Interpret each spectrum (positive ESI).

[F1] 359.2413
{55.055, 2%} C4H7+
{57.071, 12%} C4H9+
{59.061, 14%}
{67.055, 4%} C5H7+
{69.071, 2%} C5H9+
{71.086, 16%} C5H11+
{80.949, 3%}
{81.071, 4%} C6H9+
{83.086, 3%} C6H11+
{85.102, 10%} C6H13+
{88.113, 8%}
{95.086, 15%} C7H11+
{97.102, 5%} C7H13+
{109.102, 5%} C8H13+
{123.117, 3%}
{151.194, 2%}
{164.922, 2%}
{221.123, 2%}
{267.269, 4%}
{279.993, 2%}
{341.304, 18%}
{342.311, 3%}
{357.154, 2%}
{359.241, 100%} C17H36NaO6+ (precursor)
Result: C17H36NaO6+; most likely C17H36O6 as [M+Na]+. No structure assigned. Likely class: Organooxygen compounds. Another ion of the same compound would help confirm this. (p = 0.88). Observed at 6.4 min.

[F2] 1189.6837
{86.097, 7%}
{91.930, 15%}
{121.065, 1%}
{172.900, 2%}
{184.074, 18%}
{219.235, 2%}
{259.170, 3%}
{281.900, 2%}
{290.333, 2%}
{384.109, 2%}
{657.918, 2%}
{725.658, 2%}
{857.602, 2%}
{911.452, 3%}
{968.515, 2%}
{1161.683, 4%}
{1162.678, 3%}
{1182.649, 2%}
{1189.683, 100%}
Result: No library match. No formula scored well. Losses from the precursor: HCN to 1162.678. Small ions: 86.097 C5H12N+. Observed at 6.4 min.

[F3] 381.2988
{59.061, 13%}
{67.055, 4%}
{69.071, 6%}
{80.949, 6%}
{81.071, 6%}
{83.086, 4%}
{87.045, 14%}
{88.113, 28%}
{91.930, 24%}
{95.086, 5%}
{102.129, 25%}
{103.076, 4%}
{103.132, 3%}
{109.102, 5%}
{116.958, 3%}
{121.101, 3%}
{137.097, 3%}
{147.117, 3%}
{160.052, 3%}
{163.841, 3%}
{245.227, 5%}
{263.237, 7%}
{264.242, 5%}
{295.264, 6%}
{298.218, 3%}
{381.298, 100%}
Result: Ion formula probably C21H42NaO4+. This scan alone may not settle the call. Observed at 6.4 min.

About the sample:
Instrument: Q-Exactive
Preparation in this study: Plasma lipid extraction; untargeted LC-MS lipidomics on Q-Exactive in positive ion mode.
Run details: run type: pooled QC
Dataset: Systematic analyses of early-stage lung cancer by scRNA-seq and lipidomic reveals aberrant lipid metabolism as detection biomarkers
